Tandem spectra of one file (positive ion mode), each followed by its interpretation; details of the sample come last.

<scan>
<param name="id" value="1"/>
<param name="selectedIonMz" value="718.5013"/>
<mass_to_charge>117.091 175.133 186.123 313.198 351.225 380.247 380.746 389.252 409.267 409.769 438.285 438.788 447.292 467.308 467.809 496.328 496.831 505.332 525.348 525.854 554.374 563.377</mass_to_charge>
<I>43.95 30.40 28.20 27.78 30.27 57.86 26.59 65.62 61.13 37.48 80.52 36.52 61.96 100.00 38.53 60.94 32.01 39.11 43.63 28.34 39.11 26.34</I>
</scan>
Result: Ranked ion formulas (unconfirmed): C38H73NO9P+ 0.16. RT 11.8 min.

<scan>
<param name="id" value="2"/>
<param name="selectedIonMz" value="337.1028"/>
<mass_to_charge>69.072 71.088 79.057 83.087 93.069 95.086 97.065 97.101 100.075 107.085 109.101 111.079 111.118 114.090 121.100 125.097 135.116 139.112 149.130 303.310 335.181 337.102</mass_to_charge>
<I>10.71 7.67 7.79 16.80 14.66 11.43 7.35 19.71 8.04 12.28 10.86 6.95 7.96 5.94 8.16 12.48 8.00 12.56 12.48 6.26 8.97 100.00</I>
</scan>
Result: Ranked ion formulas (unconfirmed): C15H17N2O7+ 0.16. By mass alone: 111.118 C8H15+, 97.101 C7H13+, 83.087 C6H11+, 69.072 C5H9+. RT 10.8 min.

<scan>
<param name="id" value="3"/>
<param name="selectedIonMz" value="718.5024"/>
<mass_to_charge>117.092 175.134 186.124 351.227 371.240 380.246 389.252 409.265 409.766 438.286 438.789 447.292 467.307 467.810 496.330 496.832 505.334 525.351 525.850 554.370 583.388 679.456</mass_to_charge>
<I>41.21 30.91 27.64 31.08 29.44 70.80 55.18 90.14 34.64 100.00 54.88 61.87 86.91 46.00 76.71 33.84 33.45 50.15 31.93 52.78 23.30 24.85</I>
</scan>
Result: Ranked ion formulas (unconfirmed): C38H73NO9P+ 0.19. RT 11.8 min.

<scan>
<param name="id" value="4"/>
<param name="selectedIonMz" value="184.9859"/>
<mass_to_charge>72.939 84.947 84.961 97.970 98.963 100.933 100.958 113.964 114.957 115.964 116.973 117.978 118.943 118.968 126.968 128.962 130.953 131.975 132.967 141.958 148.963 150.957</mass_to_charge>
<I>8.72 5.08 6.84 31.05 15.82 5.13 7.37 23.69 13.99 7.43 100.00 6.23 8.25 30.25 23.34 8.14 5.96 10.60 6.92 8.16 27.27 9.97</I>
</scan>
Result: Reads as inorganic or metal-containing ion. RT 12.2 min.

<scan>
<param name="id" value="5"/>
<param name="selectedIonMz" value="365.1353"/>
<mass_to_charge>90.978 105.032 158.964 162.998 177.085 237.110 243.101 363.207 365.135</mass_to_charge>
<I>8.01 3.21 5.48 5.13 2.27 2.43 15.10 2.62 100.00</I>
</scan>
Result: Ion formula probably C20H22NaO5+. RT 11.7 min.
Peak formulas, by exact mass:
- 90.978 C3NaO2+
- 365.135 C20H22NaO5+ precursor

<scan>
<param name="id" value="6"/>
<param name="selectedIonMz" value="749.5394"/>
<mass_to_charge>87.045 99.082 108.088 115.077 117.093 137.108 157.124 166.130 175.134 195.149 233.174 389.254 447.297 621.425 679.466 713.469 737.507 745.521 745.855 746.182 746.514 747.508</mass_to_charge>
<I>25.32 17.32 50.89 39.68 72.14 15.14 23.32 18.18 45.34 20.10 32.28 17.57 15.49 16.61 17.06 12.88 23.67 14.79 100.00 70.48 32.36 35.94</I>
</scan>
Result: By mass alone: 87.045 C4H7O2+. RT 9.7 min.

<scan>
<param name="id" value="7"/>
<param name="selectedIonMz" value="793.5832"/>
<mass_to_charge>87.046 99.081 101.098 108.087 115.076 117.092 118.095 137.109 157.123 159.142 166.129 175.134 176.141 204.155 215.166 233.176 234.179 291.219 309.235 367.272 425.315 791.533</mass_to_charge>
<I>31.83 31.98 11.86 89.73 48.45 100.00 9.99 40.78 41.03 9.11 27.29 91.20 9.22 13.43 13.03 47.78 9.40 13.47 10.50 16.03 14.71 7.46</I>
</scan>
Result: By mass alone: 137.109 C8H13N2+, 87.046 C4H7O2+. RT 9.7 min.

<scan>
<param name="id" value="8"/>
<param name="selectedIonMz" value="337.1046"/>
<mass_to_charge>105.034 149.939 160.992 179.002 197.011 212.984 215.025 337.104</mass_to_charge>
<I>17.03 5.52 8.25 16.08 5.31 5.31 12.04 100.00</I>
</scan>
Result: The ion is C18H18NaO5+. Another ion of the same compound would help confirm this. RT 12.5 min.

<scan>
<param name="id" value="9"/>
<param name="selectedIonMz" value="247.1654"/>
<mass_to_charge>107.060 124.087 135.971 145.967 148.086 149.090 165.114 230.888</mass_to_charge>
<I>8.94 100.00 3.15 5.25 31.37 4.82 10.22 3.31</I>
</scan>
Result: Ion formula probably C12H19N6+. RT 10.9 min.
Peak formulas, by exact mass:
- 107.060 C6H7N2+
- 124.087 C6H10N3+
- 148.086 C8H10N3+
- 165.114 C8H13N4+

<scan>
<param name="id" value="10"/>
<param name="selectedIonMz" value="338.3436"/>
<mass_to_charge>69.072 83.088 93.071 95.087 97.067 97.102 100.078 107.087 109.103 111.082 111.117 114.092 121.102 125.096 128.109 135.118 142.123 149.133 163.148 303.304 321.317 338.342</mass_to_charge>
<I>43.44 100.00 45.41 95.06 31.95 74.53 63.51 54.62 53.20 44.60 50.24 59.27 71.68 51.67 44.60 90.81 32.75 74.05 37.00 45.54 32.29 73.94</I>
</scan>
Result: The ion is C22H44NO+. Likely class: Fatty Acyls. RT 9.7 min.
Peak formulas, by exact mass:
- 93.071 C7H9+
- 95.087 C7H11+
- 97.067 C6H9O+
- 97.102 C7H13+
- 100.078 C5H10NO+
- 107.087 C8H11+
- 109.103 C8H13+
- 111.082 C7H11O+
- 111.117 C8H15+
- 114.092 C6H12NO+
- 121.102 C9H13+
- 125.096 C8H13O+
- 128.109 C7H14NO+
- 135.118 C10H15+
- 142.123 C8H16NO+
- 149.133 C11H17+
- 163.148 C12H19+
- 303.304 C22H39+
- 321.317 C22H41O+
- 338.342 C22H44NO+ precursor

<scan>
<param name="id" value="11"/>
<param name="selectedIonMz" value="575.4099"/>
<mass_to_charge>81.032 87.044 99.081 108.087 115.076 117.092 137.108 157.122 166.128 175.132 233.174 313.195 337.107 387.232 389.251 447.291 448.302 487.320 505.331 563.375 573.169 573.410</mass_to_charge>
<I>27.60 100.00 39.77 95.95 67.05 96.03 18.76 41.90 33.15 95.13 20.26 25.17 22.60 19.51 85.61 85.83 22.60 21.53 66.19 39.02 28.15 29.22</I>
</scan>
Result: By mass alone: 87.044 C4H7O2+. RT 10.1 min.

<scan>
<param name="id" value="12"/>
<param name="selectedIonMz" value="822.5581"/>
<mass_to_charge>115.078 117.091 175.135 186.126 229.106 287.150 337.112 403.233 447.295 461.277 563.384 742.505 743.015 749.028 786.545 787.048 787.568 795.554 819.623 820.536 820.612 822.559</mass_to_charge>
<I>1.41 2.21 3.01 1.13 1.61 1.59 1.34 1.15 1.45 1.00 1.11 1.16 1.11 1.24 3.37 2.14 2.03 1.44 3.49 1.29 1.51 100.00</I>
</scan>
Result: Mass differences fit HCN to 795.554, 2 H2O to 786.545. By mass alone: 115.078 C6H11O2+. RT 9.5 min.

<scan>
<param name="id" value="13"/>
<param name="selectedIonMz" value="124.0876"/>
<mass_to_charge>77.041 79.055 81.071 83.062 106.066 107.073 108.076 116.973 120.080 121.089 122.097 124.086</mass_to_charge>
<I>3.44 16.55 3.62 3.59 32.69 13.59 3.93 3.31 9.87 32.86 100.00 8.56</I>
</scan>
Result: Ion formula probably C6H10N3+. Possibly formed in the source. Much of the strong signal is not assigned to this ion. RT 12.2 min.

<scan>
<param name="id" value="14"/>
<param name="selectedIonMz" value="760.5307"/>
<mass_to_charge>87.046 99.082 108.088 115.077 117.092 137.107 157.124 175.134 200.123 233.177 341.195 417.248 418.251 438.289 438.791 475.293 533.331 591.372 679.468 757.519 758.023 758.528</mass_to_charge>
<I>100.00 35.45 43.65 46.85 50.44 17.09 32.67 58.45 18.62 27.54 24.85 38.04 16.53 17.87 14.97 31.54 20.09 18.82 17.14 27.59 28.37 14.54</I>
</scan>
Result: By mass alone: 99.082 C6H11O+, 87.046 C4H7O2+. RT 9.6 min.

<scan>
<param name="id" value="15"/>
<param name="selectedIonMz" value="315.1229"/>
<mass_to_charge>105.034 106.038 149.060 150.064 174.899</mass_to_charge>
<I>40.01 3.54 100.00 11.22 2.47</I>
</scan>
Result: Likely Diethylene glycol dibenzoate, O=C(OCCOCCOC(=O)c1ccccc1)c1ccccc1 or a close isomer (C18H18O5, [M+H]+). RT 12.5 min.
Ranked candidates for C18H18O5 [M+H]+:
- Diethylene glycol dibenzoate, O=C(OCCOCCOC(=O)c1ccccc1)c1ccccc1 (42%)
- none of these (58%)
Peak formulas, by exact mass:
- 105.034 C7H5O+
- 149.060 C9H9O2+

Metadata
Mass spectrometer: maXis
Material: swab
Dataset: International Space Station Swab Testing - Maxis
Tags: International Space Station, ISS, Swabs, Test
